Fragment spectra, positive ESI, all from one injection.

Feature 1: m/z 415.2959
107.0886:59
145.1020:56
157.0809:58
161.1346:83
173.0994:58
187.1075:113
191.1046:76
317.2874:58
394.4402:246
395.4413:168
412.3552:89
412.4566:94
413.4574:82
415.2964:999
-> Ion formula probably C28H40NaO+. Another ion of the same compound would help confirm this. Eluted at 9.0 min.

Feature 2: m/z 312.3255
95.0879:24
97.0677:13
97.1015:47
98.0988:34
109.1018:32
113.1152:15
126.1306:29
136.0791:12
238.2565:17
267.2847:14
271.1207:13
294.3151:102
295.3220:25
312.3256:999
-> Likely formula C20H41NO ([M+H]+, ion C20H42NO+). Eluted at 9.0 min.

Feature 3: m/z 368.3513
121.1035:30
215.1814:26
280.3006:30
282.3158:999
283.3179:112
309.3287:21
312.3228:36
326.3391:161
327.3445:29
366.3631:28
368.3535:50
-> Composition C23H46NO2+; not identified further. A better scan would help confirm this. Eluted at 9.0 min.
Peak assignments: m/z 282.3158 C19H40N+ (loss of C4H6O2) | m/z 368.3535 C23H46NO2+ precursor

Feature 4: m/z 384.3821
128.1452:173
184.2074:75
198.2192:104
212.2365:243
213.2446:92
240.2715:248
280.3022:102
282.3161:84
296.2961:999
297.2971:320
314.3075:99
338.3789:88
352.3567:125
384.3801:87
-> Ion formula probably C24H50NO2+. Eluted at 9.0 min.
Peak assignments: m/z 184.2074 C12H26N+ | m/z 280.3022 C19H38N+ (loss of C5H12O2) | m/z 282.3161 C19H40N+ (loss of C5H10O2) | m/z 296.2961 C19H38NO+ (loss of C5H12O) | m/z 314.3075 C19H40NO2+ (loss of C5H10) | m/z 338.3789 C23H48N+ (loss of CH2O2) | m/z 352.3567 C23H46NO+ (loss of CH4O)

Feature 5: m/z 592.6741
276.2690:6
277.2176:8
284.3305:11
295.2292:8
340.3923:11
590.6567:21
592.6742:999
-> Likely formula C41H85N ([M+H]+, ion C41H86N+). Eluted at 9.1 min.

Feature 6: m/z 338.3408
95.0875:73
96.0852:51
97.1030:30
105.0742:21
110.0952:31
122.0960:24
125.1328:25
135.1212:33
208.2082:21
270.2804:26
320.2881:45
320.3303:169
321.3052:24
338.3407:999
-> Composition C22H44NO+; not identified further. A better scan would help confirm this. Eluted at 9.1 min.

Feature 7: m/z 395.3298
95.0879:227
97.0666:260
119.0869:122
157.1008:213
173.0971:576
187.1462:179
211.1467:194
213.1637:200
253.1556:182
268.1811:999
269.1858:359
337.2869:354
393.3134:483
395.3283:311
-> Ion formula probably C28H43O+. A better scan would help confirm this. Eluted at 9.1 min.

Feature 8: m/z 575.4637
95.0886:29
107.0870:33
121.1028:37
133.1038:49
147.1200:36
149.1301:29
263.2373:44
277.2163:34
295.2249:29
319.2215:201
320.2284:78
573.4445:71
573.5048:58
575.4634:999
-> Fragments with one fitting formula: 121.1028 C9H13+, 107.0870 C8H11+. Eluted at 9.1 min.

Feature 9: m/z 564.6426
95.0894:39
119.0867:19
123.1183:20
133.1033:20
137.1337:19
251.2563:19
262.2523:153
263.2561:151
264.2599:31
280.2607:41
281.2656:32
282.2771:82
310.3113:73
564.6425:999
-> Fragments with one fitting formula: 137.1337 C10H17+, 123.1183 C9H15+, 119.0867 C9H11+. Eluted at 9.1 min.

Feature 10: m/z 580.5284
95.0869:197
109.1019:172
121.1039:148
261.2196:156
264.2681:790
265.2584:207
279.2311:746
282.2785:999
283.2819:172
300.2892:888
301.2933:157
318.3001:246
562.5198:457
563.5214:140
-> Likely formula C36H69NO4 ([M+H]+, ion C36H70NO4+). Eluted at 9.1 min.
Peak assignments: m/z 95.0869 C7H11+ | m/z 109.1019 C8H13+ | m/z 264.2681 C18H34N+ | m/z 282.2785 C18H36NO+ | m/z 300.2892 C18H38NO2+ | m/z 318.3001 C18H40NO3+ | m/z 562.5198 C36H68NO3+ (loss of H2O)

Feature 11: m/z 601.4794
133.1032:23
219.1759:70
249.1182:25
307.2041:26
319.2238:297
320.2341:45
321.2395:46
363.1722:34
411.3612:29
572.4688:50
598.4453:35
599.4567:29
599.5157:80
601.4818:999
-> Ion formula probably C38H65O5+. A better scan would help confirm this. Eluted at 9.2 min.

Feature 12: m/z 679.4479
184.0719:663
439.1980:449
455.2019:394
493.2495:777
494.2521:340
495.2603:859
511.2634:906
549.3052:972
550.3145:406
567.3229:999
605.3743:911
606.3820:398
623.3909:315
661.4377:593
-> Mass differences fit C4H8 to 623.3909. Eluted at 9.2 min.

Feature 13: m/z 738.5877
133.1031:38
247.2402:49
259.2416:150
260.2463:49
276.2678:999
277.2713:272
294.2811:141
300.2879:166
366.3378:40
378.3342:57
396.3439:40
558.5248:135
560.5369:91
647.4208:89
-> Composition C43H80NO8+; not identified further. A better scan would help confirm this. Eluted at 9.2 min.

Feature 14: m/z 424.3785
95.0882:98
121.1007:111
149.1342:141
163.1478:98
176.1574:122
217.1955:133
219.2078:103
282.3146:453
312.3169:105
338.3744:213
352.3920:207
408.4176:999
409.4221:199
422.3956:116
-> Ion formula probably C26H50NO3+. Eluted at 9.3 min.

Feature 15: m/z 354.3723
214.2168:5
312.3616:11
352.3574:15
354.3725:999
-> Likely formula C23H47NO ([M+H]+, ion C23H48NO+). Eluted at 9.3 min.

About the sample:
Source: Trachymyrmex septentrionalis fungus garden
Acquired on: maXis
Method: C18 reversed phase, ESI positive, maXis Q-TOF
Extract: dichloromethane:methanol 2:1
Material: ant trash material
Data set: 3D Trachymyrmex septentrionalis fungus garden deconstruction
